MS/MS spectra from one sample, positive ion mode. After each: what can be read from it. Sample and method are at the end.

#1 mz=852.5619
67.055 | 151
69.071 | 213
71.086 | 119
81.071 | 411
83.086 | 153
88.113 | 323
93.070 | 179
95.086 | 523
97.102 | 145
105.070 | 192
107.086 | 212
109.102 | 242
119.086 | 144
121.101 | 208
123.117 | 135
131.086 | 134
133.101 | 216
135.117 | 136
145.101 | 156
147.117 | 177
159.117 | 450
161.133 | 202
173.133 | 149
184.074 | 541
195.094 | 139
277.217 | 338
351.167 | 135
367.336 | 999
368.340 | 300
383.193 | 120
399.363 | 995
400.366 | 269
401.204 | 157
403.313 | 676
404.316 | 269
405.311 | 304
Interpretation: By mass alone: 133.101 C10H13+, 109.102 C8H13+, 95.086 C7H11+, 88.113 C5H14N+, 81.071 C6H9+. tR 882 s.

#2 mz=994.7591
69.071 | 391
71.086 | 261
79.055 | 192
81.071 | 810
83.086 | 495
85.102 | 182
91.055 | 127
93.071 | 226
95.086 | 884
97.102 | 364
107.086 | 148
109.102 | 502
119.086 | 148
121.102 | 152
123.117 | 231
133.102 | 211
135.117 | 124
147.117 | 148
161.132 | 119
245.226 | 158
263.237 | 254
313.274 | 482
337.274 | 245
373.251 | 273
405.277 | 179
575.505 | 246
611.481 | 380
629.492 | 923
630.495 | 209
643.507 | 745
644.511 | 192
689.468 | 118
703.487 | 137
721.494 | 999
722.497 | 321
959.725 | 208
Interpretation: Losses from the precursor: H2O + NH3 to 959.725. By mass alone: 109.102 C8H13+, 95.086 C7H11+, 83.086 C6H11+, 81.071 C6H9+, 69.071 C5H9+. tR 884 s.

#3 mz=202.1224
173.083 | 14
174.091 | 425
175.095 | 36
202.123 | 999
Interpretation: Losses from the precursor: C2H4 to 174.091. Tentatively 6-ethoxy-2,4-dimethylquinoline, CCOc1ccc2nc(C)cc(C)c2c1 (C13H15NO, [M+H]+). tR 885 s.
Chance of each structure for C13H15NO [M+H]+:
  6-ethoxy-2,4-dimethylquinoline, CCOc1ccc2nc(C)cc(C)c2c1: 0.66
  none of these: 0.34

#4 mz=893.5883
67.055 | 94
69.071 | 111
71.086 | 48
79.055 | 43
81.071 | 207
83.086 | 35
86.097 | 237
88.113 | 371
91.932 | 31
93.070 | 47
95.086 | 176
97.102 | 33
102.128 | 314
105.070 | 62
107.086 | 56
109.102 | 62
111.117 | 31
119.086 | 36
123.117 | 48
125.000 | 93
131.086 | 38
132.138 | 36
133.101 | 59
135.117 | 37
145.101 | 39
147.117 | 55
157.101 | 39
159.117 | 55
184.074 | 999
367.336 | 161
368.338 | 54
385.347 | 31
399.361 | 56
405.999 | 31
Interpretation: By mass alone: 102.128 C6H16N+, 95.086 C7H11+, 88.113 C5H14N+, 86.097 C5H12N+, 81.071 C6H9+. tR 880 s.

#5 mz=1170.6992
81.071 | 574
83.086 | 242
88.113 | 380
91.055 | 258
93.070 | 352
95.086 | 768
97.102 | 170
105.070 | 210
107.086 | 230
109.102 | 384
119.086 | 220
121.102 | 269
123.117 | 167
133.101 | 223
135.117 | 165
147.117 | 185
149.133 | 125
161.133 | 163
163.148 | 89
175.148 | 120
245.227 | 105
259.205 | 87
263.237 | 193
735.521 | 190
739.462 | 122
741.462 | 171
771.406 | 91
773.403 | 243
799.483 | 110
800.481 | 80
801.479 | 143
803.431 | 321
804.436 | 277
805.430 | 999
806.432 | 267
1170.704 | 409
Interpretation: By mass alone: 109.102 C8H13+, 95.086 C7H11+, 93.070 C7H9+, 88.113 C5H14N+, 81.071 C6H9+. tR 879 s.

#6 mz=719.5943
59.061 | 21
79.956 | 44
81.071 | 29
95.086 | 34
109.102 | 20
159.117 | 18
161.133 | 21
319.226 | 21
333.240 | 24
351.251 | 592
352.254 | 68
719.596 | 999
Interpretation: Likely formula C46H80O4 ([M+Na]+, ion C46H80NaO4+). Class: Steroids and steroid derivatives. tR 885 s.

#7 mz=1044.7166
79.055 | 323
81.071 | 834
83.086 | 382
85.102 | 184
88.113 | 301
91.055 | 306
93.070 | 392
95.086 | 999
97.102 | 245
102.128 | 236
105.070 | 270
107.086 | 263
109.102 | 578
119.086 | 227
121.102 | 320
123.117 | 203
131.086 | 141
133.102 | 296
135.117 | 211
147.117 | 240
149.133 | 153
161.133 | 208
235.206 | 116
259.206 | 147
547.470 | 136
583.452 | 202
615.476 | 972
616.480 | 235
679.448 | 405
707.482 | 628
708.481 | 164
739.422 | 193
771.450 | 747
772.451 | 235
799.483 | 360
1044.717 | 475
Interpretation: By mass alone: 109.102 C8H13+, 95.086 C7H11+, 93.070 C7H9+, 83.086 C6H11+, 81.071 C6H9+. tR 882 s.

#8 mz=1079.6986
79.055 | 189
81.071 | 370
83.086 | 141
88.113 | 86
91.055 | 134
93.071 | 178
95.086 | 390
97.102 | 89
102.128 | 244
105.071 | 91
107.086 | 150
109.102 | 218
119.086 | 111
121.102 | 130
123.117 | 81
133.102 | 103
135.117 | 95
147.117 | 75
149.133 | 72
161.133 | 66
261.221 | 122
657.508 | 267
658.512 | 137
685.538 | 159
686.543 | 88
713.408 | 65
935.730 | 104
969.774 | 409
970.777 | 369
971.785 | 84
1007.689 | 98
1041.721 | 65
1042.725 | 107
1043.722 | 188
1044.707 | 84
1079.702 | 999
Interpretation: Losses from the precursor: HCl to 1043.722. By mass alone: 109.102 C8H13+, 102.128 C6H16N+, 95.086 C7H11+, 81.071 C6H9+, 79.055 C6H7+. tR 881 s.

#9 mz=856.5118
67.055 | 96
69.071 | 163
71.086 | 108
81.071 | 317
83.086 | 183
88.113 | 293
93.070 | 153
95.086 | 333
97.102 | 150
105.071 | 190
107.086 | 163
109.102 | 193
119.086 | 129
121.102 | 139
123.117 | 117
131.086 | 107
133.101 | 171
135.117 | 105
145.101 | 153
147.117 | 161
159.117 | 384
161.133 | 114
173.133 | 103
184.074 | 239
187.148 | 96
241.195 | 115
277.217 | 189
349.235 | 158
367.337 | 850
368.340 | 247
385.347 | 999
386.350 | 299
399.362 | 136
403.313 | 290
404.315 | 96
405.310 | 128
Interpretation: By mass alone: 109.102 C8H13+, 105.071 C8H9+, 95.086 C7H11+, 88.113 C5H14N+, 81.071 C6H9+. tR 881 s.

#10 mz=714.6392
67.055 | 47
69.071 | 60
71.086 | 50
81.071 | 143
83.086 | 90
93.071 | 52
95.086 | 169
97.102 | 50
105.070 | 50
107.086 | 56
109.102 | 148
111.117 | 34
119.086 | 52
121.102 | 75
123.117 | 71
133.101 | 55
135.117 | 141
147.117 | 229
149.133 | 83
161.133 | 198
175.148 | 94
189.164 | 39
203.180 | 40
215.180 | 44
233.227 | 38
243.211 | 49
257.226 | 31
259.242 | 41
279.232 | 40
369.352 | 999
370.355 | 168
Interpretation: Best ion formula, uncertain: C46H84NO4+. tR 884 s.

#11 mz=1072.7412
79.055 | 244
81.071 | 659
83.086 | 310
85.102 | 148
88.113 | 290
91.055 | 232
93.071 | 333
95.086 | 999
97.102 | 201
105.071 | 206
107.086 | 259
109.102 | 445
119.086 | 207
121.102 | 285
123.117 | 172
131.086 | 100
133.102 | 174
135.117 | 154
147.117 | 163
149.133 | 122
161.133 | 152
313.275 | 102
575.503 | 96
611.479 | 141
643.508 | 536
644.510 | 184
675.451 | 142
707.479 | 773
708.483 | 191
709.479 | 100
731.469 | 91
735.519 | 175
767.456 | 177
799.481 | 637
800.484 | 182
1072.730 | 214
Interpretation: By mass alone: 109.102 C8H13+, 95.086 C7H11+, 93.071 C7H9+, 83.086 C6H11+, 81.071 C6H9+. tR 886 s.

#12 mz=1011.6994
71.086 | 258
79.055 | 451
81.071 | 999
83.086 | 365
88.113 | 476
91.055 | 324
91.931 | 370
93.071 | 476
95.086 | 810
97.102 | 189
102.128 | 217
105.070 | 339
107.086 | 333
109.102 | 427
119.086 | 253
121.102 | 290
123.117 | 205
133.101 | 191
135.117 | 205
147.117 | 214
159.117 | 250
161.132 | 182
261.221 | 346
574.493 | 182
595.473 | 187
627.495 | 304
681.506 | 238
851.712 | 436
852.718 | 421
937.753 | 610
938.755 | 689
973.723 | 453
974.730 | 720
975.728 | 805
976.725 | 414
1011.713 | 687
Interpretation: Losses from the precursor: HCl to 975.728. By mass alone: 95.086 C7H11+, 93.071 C7H9+, 88.113 C5H14N+, 81.071 C6H9+, 79.055 C6H7+. tR 885 s.

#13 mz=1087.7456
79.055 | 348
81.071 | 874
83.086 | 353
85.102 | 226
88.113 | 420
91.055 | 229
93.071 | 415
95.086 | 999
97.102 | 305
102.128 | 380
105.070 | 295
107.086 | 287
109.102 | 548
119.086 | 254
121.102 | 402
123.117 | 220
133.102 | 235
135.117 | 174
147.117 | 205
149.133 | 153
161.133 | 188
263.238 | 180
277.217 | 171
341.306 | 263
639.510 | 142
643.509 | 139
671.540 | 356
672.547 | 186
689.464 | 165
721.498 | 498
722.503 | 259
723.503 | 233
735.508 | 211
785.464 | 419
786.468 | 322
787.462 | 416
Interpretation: By mass alone: 109.102 C8H13+, 95.086 C7H11+, 93.071 C7H9+, 88.113 C5H14N+, 81.071 C6H9+. tR 880 s.

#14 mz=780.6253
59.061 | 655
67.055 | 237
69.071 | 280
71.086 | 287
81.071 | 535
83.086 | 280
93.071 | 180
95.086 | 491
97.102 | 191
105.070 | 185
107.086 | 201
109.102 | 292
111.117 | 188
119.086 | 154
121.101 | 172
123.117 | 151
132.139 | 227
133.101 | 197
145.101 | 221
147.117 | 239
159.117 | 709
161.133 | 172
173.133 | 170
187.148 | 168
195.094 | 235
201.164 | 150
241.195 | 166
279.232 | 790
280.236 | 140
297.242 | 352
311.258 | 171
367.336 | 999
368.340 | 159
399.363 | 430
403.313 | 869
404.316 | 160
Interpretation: By mass alone: 159.117 C12H15+, 109.102 C8H13+, 95.086 C7H11+, 81.071 C6H9+, 59.061 C2H7N2+. tR 881 s.

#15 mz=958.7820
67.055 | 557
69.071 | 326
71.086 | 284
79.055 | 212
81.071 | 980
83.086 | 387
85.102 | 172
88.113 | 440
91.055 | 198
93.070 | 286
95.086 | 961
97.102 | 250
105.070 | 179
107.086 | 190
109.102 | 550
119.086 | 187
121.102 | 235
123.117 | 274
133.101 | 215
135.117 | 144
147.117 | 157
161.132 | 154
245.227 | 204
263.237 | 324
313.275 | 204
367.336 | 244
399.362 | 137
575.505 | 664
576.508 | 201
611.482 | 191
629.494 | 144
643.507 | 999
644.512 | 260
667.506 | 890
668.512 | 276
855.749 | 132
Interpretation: By mass alone: 109.102 C8H13+, 95.086 C7H11+, 88.113 C5H14N+, 81.071 C6H9+, 67.055 C5H7+. tR 884 s.

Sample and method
Organism: Homo sapiens
Instrument: Q-Exactive
Preparation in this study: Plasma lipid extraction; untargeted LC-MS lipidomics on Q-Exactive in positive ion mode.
Clinical group: normal control
Material: plasma
Method: positive mode LC-MS, Q-Exactive
Dataset: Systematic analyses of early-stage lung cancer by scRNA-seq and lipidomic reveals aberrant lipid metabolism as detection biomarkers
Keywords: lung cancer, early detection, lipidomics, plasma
